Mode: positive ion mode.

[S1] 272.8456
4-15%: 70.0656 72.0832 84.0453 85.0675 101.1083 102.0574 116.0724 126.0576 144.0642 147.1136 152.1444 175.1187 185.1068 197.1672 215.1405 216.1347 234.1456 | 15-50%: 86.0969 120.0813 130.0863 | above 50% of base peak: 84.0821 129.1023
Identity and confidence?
By mass alone: 70.0656 C4H8N+. No formula scored well. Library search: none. RT 2.4 min.

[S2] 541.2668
4-15%: 86.0976 [C5H12N+] 110.0711 [C5H8N3+] 121.0859 136.0747 149.0058 150.0000 215.1396 [C10H19N2O3+] 229.1575 279.1698 303.1449 485.2563 504.2610 520.2682 538.2792 539.2924 | 15-50%: 235.1076 [C12H15N2O3+] 263.1039 [C13H15N2O4+] 484.2489 502.2592 503.2661 | above 50% of base peak: 120.0815 148.0040
Identity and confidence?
Tentative composition C28H37N4O7+. (p = 0.80). RT 4.0 min.

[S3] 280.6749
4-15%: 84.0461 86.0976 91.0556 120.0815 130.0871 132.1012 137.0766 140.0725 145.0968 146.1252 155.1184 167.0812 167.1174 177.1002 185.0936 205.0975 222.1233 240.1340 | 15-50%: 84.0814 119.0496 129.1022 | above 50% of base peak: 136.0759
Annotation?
No formula scored well. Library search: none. RT 0.7 min.

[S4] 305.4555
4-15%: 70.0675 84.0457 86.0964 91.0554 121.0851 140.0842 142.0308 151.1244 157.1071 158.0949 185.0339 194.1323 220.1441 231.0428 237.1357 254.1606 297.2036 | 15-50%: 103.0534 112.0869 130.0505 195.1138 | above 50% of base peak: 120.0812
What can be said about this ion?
By mass alone: 86.0964 C5H12N+. No formula scored well. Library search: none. RT 1.6 min.

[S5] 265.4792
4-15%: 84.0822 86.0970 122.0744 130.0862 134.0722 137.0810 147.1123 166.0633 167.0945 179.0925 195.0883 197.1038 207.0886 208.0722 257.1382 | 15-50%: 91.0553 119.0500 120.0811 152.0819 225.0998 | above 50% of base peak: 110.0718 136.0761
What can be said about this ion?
No formula scored well. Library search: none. RT 2.2 min.

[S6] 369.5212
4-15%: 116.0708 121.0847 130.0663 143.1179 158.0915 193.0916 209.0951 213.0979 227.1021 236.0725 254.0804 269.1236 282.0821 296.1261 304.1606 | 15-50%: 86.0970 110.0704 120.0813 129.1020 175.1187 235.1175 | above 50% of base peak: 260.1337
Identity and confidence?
By mass alone: 116.0708 C5H10NO2+, 86.0970 C5H12N+. No formula scored well. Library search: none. RT 3.4 min.

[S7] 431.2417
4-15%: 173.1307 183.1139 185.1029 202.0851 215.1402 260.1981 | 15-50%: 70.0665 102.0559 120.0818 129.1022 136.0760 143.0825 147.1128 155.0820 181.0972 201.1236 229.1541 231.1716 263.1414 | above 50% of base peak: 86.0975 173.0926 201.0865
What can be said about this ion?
By mass alone: 173.0926 C7H13N2O3+, 155.0820 C7H11N2O2+, 147.1128 C6H15N2O2+, 143.0825 C6H11N2O2+, 102.0559 C4H8NO2+. No formula scored well. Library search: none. RT 2.8 min.

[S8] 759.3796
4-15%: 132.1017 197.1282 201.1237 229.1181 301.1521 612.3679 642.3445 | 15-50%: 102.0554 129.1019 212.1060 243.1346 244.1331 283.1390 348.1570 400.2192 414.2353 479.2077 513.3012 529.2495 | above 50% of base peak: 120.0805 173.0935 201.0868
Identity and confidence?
By mass alone: 102.0554 C4H8NO2+. No formula scored well. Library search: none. RT 3.7 min.

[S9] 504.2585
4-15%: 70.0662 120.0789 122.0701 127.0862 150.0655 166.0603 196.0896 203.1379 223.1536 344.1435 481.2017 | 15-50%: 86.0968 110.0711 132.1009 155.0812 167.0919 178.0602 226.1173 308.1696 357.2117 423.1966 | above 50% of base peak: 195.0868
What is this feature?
By mass alone: 110.0711 C5H8N3+, 86.0968 C5H12N+. No formula scored well. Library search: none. RT 3.5 min.

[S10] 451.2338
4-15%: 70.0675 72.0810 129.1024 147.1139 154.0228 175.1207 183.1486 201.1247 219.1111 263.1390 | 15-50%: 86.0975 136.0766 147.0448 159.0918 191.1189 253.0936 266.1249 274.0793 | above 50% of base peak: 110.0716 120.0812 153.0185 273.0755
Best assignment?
By mass alone: 159.0918 C10H11N2+, 147.1139 C6H15N2O2+, 110.0716 C5H8N3+, 72.0810 C4H10N+. No formula scored well. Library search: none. RT 3.6 min.

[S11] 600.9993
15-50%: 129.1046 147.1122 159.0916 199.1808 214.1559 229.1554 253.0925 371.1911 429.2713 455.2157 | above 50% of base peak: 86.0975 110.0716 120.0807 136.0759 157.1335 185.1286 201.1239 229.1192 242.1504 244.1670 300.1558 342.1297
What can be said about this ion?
By mass alone: 159.0916 C10H11N2+, 110.0716 C5H8N3+. No formula scored well. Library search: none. RT 3.6 min.

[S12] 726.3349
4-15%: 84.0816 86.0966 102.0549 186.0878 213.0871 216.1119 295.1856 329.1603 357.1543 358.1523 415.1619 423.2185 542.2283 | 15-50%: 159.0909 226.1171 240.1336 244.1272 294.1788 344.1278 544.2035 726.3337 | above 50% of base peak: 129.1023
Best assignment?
By mass alone: 102.0549 C4H8NO2+, 86.0966 C5H12N+, 84.0816 C5H10N+. No formula scored well. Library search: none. RT 3.5 min.

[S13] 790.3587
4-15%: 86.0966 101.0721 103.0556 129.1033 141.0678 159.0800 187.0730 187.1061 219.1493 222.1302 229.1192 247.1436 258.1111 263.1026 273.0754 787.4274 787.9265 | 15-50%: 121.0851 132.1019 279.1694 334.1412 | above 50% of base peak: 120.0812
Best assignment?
By mass alone: 86.0966 C5H12N+. No formula scored well. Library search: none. RT 4.3 min.

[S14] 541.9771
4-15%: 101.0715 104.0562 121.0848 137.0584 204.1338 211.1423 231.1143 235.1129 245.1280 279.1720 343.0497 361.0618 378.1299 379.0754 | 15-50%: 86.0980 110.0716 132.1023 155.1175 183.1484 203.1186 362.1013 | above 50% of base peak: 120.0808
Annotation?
By mass alone: 132.1023 C6H14NO2+, 110.0716 C5H8N3+, 101.0715 C4H9N2O+. No formula scored well. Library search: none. RT 4.3 min.

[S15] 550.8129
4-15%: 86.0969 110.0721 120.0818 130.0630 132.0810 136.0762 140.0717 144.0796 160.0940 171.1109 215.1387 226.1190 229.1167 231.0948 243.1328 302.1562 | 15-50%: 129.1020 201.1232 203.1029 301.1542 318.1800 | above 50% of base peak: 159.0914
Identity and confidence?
By mass alone: 132.0810 C9H10N+, 86.0969 C5H12N+. No formula scored well. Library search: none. RT 3.5 min.

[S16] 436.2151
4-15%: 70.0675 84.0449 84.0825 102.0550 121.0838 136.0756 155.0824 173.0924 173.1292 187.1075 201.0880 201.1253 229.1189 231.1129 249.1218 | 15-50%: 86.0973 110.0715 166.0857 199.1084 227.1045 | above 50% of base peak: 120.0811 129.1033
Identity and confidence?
By mass alone: 173.1292 C8H17N2O2+, 173.0924 C7H13N2O3+, 155.0824 C7H11N2O2+, 110.0715 C5H8N3+, 102.0550 C4H8NO2+, 86.0973 C5H12N+, 84.0449 C4H6NO+. No formula scored well. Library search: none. RT 3.1 min.

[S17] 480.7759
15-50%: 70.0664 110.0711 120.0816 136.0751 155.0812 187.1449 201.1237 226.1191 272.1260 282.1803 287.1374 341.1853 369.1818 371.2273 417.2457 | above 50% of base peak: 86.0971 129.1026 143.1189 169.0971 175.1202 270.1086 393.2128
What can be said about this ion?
By mass alone: 143.1189 C7H15N2O+, 110.0711 C5H8N3+, 86.0971 C5H12N+. No formula scored well. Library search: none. RT 3.1 min.

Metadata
Organism or sample type: Mus musculus
Acquired on: impact
Preparation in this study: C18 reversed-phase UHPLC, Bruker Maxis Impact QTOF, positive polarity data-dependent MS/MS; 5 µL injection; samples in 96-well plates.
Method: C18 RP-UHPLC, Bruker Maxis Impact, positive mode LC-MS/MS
